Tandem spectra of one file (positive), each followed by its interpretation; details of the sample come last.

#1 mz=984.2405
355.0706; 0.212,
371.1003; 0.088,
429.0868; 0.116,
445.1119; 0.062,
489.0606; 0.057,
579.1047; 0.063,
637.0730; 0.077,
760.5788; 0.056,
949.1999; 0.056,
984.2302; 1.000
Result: Likely siloxane background ion. This scan alone may not settle the call. Estimated probability 0.90. Retention time: 6.7 min.

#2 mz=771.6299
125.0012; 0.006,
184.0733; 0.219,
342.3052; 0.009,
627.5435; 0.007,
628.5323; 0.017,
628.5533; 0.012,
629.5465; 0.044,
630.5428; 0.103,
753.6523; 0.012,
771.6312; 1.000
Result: Tentatively the lipid SM 39:2;O2 (C44H87N2O6P, [M+H]+). Estimated probability 0.56. Retention time: 7.0 min.
Annotated peaks: 771.6312 C44H88N2O6P+ (precursor) | 184.0733 C5H15NO4P+

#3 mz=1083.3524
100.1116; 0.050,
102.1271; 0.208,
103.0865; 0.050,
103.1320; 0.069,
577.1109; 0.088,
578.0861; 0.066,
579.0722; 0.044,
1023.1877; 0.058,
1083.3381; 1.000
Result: Low-mass fragments fit 103.0865 C4H11N2O+, 102.1271 C6H16N+, 100.1116 C6H14N+. Retention time: 7.3 min.

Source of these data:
Run type: pooled QC
Dataset: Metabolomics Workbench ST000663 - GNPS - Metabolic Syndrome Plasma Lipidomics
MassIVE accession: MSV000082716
